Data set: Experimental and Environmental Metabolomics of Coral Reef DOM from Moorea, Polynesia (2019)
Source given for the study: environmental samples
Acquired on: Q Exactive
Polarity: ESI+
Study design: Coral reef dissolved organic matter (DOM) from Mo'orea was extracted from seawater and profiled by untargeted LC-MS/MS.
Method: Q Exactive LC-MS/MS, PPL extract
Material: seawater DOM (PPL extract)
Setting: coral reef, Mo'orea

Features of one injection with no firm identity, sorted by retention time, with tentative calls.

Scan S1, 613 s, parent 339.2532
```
ion at 95.049, 95 C6H7O+
ion at 109.101, 6 C8H13+
ion at 113.060, 100 C6H9O2+
ion at 119.086, 6 C9H11+
ion at 121.101, 23
ion at 145.101, 8 C11H13+
ion at 159.117, 5 C12H15+
ion at 161.133, 5 C12H17+
ion at 163.112, 4 C11H15O+
ion at 185.133, 9 C14H17+
ion at 203.143, 14
ion at 221.154, 45 C14H21O2+
ion at 239.164, 18 C14H23O3+
```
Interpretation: Likely formula C20H34O4 ([M+H]+, ion C20H35O4+).

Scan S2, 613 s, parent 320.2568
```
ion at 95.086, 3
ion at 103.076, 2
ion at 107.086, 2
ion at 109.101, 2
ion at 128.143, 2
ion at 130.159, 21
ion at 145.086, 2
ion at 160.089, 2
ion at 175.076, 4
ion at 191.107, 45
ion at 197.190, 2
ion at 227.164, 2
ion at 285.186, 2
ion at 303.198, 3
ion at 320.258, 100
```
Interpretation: Small ions: 130.159 C8H20N+, 95.086 C7H11+.

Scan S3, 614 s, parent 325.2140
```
ion at 81.070, 6 C6H9+
ion at 82.989, 11 H4O3P+
ion at 85.065, 10 C5H9O+
ion at 93.070, 4 C7H9+
ion at 95.086, 7 C7H11+
ion at 97.065, 8 C6H9O+
ion at 107.086, 5 C8H11+
ion at 109.101, 7 C8H13+
ion at 121.101, 5
ion at 123.021, 7 C3H8O3P+
ion at 131.107, 100 C7H15O2+
ion at 209.117, 8
ion at 213.089, 72 C7H18O5P+
ion at 237.112, 7
ion at 265.122, 4
```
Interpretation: Best ion formula, uncertain: C15H34O5P+. A better scan would help confirm this.

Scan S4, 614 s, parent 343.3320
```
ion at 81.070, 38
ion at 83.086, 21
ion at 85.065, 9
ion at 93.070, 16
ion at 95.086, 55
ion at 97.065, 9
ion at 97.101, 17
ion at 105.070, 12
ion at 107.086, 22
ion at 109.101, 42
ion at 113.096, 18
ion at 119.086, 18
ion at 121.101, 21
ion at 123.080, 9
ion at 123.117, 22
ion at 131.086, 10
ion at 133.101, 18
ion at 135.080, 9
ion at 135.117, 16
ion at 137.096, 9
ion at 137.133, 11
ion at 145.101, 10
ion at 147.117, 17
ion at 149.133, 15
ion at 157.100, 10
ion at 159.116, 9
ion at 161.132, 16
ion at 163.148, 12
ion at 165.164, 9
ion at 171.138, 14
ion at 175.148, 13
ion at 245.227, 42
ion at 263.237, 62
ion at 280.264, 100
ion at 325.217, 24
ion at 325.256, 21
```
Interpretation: Small ions: 171.138 C10H19O2+, 165.164 C12H21+, 137.133 C10H17+, 137.096 C9H13O+, 135.117 C10H15+, 135.080 C9H11O+, 133.101 C10H13+, 131.086 C10H11+, 123.117 C9H15+, 123.080 C8H11O+, 119.086 C9H11+, 113.096 C7H13O+, 109.101 C8H13+, 107.086 C8H11+, 105.070 C8H9+, 97.101 C7H13+, 97.065 C6H9O+, 95.086 C7H11+, 93.070 C7H9+, 85.065 C5H9O+, 83.086 C6H11+, 81.070 C6H9+. Tentative formulas, best first: C20H43N2O2+ (77% of fragment height).

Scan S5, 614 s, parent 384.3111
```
ion at 79.054, 12 C6H7+
ion at 81.070, 12 C6H9+
ion at 85.065, 16 C5H9O+
ion at 93.070, 12 C7H9+
ion at 95.049, 96 C6H7O+
ion at 95.086, 13 C7H11+
ion at 105.034, 11 C7H5O+
ion at 105.070, 12 C8H9+
ion at 107.086, 60 C8H11+
ion at 109.065, 20 C7H9O+
ion at 109.101, 13 C8H13+
ion at 113.060, 81 C6H9O2+
ion at 119.085, 10 C9H11+
ion at 121.101, 42
ion at 123.081, 8 C8H11O+
ion at 131.086, 25 C10H11+
ion at 133.101, 8 C10H13+
ion at 139.112, 9 C9H15O+
ion at 145.042, 11
ion at 145.101, 10 C11H13+
ion at 149.096, 56 C10H13O+
ion at 159.117, 11 C12H15+
ion at 161.096, 8 C11H13O+
ion at 161.133, 8 C12H17+
ion at 163.075, 14 C10H11O2+
ion at 163.112, 8 C11H15O+
ion at 163.133, 10 C8H19O3+
ion at 167.107, 76 C10H15O2+
ion at 185.117, 8 C10H17O3+
ion at 185.133, 13 C14H17+
ion at 187.070, 12
ion at 203.143, 24 C14H19O+
ion at 205.080, 71
ion at 221.154, 100
ion at 239.164, 82 C14H23O3+
ion at 366.317, 23
```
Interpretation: Best ion formula, uncertain: C22H42NO4+. This ion alone may not settle the call.

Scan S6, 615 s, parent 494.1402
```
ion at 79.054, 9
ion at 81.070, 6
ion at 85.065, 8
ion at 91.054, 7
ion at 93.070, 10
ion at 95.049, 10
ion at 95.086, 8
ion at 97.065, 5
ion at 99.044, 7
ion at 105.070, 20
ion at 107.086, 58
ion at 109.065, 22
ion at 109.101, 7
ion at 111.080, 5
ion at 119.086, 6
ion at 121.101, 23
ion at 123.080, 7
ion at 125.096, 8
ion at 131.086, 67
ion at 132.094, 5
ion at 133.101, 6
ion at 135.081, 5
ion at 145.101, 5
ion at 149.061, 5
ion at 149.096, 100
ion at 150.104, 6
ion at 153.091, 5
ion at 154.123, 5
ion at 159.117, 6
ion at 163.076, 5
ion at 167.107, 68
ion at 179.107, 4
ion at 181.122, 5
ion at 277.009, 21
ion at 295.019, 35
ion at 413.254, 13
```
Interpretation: Small ions: 167.107 C10H15O2+, 159.117 C12H15+, 154.123 C9H16NO+, 153.091 C9H13O2+, 149.096 C10H13O+, 135.081 C9H11O+, 133.101 C10H13+, 131.086 C10H11+, 125.096 C8H13O+, 123.080 C8H11O+, 119.086 C9H11+, 109.101 C8H13+, 109.065 C7H9O+, 107.086 C8H11+, 105.070 C8H9+, 99.044 C5H7O2+, 95.086 C7H11+, 95.049 C6H7O+, 93.070 C7H9+, 91.054 C7H7+, 85.065 C5H9O+, 81.070 C6H9+, 79.054 C6H7+. Tentative formulas, best first: C21H24N3O11+ (96% of fragment height).

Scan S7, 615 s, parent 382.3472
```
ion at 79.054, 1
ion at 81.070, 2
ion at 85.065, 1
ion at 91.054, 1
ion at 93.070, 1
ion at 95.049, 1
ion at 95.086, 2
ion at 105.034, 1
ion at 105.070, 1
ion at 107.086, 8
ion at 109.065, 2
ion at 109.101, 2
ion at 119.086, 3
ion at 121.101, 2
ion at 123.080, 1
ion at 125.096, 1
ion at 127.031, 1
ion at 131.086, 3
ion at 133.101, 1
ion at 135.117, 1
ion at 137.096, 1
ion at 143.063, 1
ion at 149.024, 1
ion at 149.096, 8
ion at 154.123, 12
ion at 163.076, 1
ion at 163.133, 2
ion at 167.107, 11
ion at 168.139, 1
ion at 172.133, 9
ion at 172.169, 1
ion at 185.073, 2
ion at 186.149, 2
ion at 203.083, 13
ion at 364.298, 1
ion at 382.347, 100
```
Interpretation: Small ions: 172.133 C9H18NO2+, 168.139 C10H18NO+, 167.107 C10H15O2+, 163.133 C8H19O3+, 154.123 C9H16NO+, 149.096 C10H13O+, 137.096 C9H13O+, 135.117 C10H15+, 133.101 C10H13+, 131.086 C10H11+, 125.096 C8H13O+, 123.080 C8H11O+, 119.086 C9H11+, 109.101 C8H13+, 109.065 C7H9O+, 107.086 C8H11+, 105.070 C8H9+, 95.086 C7H11+, 95.049 C6H7O+, 93.070 C7H9+, 91.054 C7H7+, 85.065 C5H9O+, 81.070 C6H9+, 79.054 C6H7+.

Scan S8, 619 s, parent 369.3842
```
ion at 324.326, 100 C21H42NO+
ion at 369.384, 60 C23H49N2O+ (precursor)
```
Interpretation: [M+H]+ of C23H48N2O; probably Stearamidopropyl dimethylamine, CCCCCCCCCCCCCCCCCC(=O)NCCCN(C)C or a near isomer. Class: Fatty Acyls.
Candidates for C23H48N2O [M+H]+, with the chance of each: Stearamidopropyl dimethylamine, CCCCCCCCCCCCCCCCCC(=O)NCCCN(C)C 0.81; other 0.19

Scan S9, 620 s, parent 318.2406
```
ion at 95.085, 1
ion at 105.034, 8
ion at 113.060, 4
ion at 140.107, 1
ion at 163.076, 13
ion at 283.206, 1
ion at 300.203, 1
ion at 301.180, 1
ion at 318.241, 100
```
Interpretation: Ion formula C18H33NNaO2+; adduct and structure open. This ion alone may not settle the call.

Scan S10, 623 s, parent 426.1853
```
ion at 79.054, 12 C6H7+
ion at 81.070, 14 C6H9+
ion at 85.065, 20 C5H9O+
ion at 93.070, 13 C7H9+
ion at 95.049, 13 C6H7O+
ion at 95.086, 16 C7H11+
ion at 97.065, 8 C6H9O+
ion at 105.070, 14 C8H9+
ion at 107.086, 62 C8H11+
ion at 109.065, 20 C7H9O+
ion at 109.101, 13 C8H13+
ion at 111.080, 11 C7H11O+
ion at 112.076, 14
ion at 119.086, 12 C9H11+
ion at 121.101, 25
ion at 123.080, 8 C8H11O+
ion at 125.096, 8 C8H13O+
ion at 126.091, 12
ion at 131.086, 44 C10H11+
ion at 133.101, 8 C10H13+
ion at 135.117, 10 C10H15+
ion at 139.112, 9 C9H15O+
ion at 144.102, 8
ion at 145.101, 8 C11H13+
ion at 147.117, 11 C11H15+
ion at 149.096, 83 C10H13O+
ion at 159.117, 11 C12H15+
ion at 161.133, 26 C12H17+
ion at 163.076, 8 C10H11O2+
ion at 163.133, 9 C8H19O3+
ion at 167.107, 100 C10H15O2+
ion at 201.164, 8 C15H21+
ion at 219.175, 16 C15H23O+
ion at 229.023, 10 C10H14BrO+
ion at 247.033, 71
ion at 408.365, 19
```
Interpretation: Likely formula C18H33BrO5 ([M+NH4]+, ion C18H37BrNO5+).

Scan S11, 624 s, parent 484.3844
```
ion at 85.101, 22 C6H13+
ion at 87.044, 4 C4H7O2+
ion at 89.060, 100 C4H9O2+
ion at 117.091, 4 C6H13O2+
ion at 133.086, 58 C6H13O3+
ion at 177.112, 15 C8H17O4+
ion at 229.217, 6 C14H29O2+
ion at 273.243, 5
ion at 327.202, 11 C14H31O8+
ion at 467.358, 12 C24H51O8+
```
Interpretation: [M+NH4]+ of C24H50O8; a weak lead is CCCCCCCCCCOCCOCCOCCOCCOCCOCCOCCO or something close to it. Class: Organooxygen compounds.
Candidates for C24H50O8 [M+NH4]+, with the chance of each: CCCCCCCCCCOCCOCCOCCOCCOCCOCCOCCO 0.65; other 0.35

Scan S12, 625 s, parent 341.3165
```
ion at 79.055, 11 C6H7+
ion at 81.070, 33 C6H9+
ion at 83.086, 19 C6H11+
ion at 85.065, 12 C5H9O+
ion at 93.070, 17 C7H9+
ion at 95.086, 43 C7H11+
ion at 97.101, 9 C7H13+
ion at 105.070, 7 C8H9+
ion at 107.086, 20 C8H11+
ion at 109.101, 27 C8H13+
ion at 111.080, 7 C7H11O+
ion at 119.086, 9 C9H11+
ion at 121.101, 41
ion at 123.117, 16 C9H15+
ion at 133.101, 8 C10H13+
ion at 135.117, 36 C10H15+
ion at 137.133, 13 C10H17+
ion at 141.127, 7 C9H17O+
ion at 145.101, 6 C11H13+
ion at 147.117, 8 C11H15+
ion at 149.133, 18 C11H17+
ion at 151.148, 8 C11H19+
ion at 153.128, 10 C10H17O+
ion at 159.117, 6 C12H15+
ion at 161.133, 8 C12H17+
ion at 163.148, 10 C12H19+
ion at 167.143, 8 C11H19O+
ion at 173.133, 6 C13H17+
ion at 187.150, 6
ion at 233.227, 48 C17H29+
ion at 243.211, 20
ion at 261.222, 30
ion at 278.247, 7 C18H32NO+
ion at 279.232, 59
ion at 296.259, 100 C18H34NO2+
ion at 323.201, 10
```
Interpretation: Best ion formula, uncertain: C20H41N2O2+. This ion alone may not settle the call.

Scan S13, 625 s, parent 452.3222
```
ion at 81.070, 4 C6H9+
ion at 83.049, 4 C5H7O+
ion at 83.086, 5 C6H11+
ion at 85.065, 4 C5H9O+
ion at 89.060, 85 C4H9O2+
ion at 93.070, 5 C7H9+
ion at 95.049, 5 C6H7O+
ion at 95.086, 8 C7H11+
ion at 101.096, 9 C6H13O+
ion at 107.070, 19 C4H11O3+
ion at 107.086, 8 C8H11+
ion at 109.101, 5 C8H13+
ion at 111.044, 14 C6H7O2+
ion at 113.060, 4 C6H9O2+
ion at 121.101, 5
ion at 137.096, 5 C9H13O+
ion at 145.122, 65 C8H17O2+
ion at 149.096, 5 C10H13O+
ion at 153.091, 5 C9H13O2+
ion at 155.070, 100 C8H11O3+
ion at 157.086, 17 C8H13O3+
ion at 163.076, 4 C10H11O2+
ion at 163.133, 88 C8H19O3+
ion at 167.107, 6 C10H15O2+
ion at 173.081, 16 C8H13O4+
ion at 197.117, 5 C11H17O3+
ion at 217.107, 31 C10H17O5+
ion at 217.159, 5 C15H21O+
ion at 235.169, 6 C15H23O2+
ion at 250.180, 5
ion at 255.159, 21
ion at 261.134, 9
ion at 273.170, 10
ion at 317.196, 50
ion at 434.373, 7
```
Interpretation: [M+NH4]+ of C22H42O8; best candidate, uncertain: Bis[2-(2-butoxyethoxy)ethyl] hexandioate, CCCCOCCOCCOC(=O)CCCCC(=O)OCCOCCOCCCC.
Candidates for C22H42O8 [M+NH4]+, with the chance of each: Bis[2-(2-butoxyethoxy)ethyl] hexandioate, CCCCOCCOCCOC(=O)CCCCC(=O)OCCOCCOCCCC 0.69; bis[2-(2-butoxyethoxy)ethyl] 2-propylpropanedioate, CCCCOCCOCCOC(=O)C(CCC)C(=O)OCCOCCOCCCC 0.03; other 0.28

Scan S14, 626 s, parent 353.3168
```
ion at 85.101, 7 C6H13+
ion at 89.060, 45
ion at 90.063, 10
ion at 95.086, 5 C7H11+
ion at 109.101, 12 C8H13+
ion at 133.086, 14
ion at 134.089, 7
ion at 145.122, 5 C8H17O2+
ion at 154.123, 100 C9H16NO+
ion at 171.149, 66 C9H19N2O+
ion at 195.123, 15
ion at 196.126, 12
ion at 241.120, 7
ion at 336.284, 13
```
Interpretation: Likely formula C21H40N2O2 ([M+H]+, ion C21H41N2O2+). A better scan would help confirm this.

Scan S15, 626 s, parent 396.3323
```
ion at 85.101, 23 C6H13+
ion at 89.060, 100 C4H9O2+
ion at 133.086, 55 C6H13O3+
ion at 151.097, 4 C6H15O4+
ion at 168.138, 6 C10H18NO+
ion at 177.112, 10 C8H17O4+
ion at 186.149, 8 C10H20NO2+
ion at 229.216, 7
ion at 239.149, 24 C10H23O6+
ion at 379.306, 29 C20H43O6+
```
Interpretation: [M+NH4]+ of C20H42O6; a weak lead is 2-[2-[2-[2-(2-decoxyethoxy)ethoxy]ethoxy]ethoxy]ethanol, CCCCCCCCCCOCCOCCOCCOCCOCCO or something close to it.
Candidates for C20H42O6 [M+NH4]+, with the chance of each: 2-[2-[2-[2-(2-decoxyethoxy)ethoxy]ethoxy]ethoxy]ethanol, CCCCCCCCCCOCCOCCOCCOCCOCCO 0.51; CCCCC(C)CCCCOCCOCCOCCOCCOCCO 0.06; CCCCCCC(C)CCOCCOCCOCCOCCOCCO 0.05; CC(C)CCCCCCCOCCOCCOCCOCCOCCO 0.04; CCCCCC(C)CCCOCCOCCOCCOCCOCCO 0.04; other 0.30

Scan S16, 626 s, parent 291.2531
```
ion at 85.101, 25 C6H13+
ion at 89.060, 100
ion at 107.070, 5 C4H11O3+
ion at 133.086, 20
ion at 151.097, 31 C6H15O4+
```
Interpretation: [M+H]+ of C16H34O4; a weak lead is 2-[2-(2-decoxyethoxy)ethoxy]ethanol, CCCCCCCCCCOCCOCCOCCO or something close to it. Class: Organooxygen compounds.
Candidates for C16H34O4 [M+H]+, with the chance of each: 2-[2-(2-decoxyethoxy)ethoxy]ethanol, CCCCCCCCCCOCCOCCOCCO 0.55; 2-[2-[2-(8-methylnonoxy)ethoxy]ethoxy]ethanol, CC(C)CCCCCCCOCCOCCOCCO 0.07; 2-[2-[2-(3-methylnonoxy)ethoxy]ethoxy]ethanol, CCCCCCC(C)CCOCCOCCOCCO 0.03; 2-[2-[2-(7-methylnonoxy)ethoxy]ethoxy]ethanol, CCC(C)CCCCCCOCCOCCOCCO 0.03; other 0.32
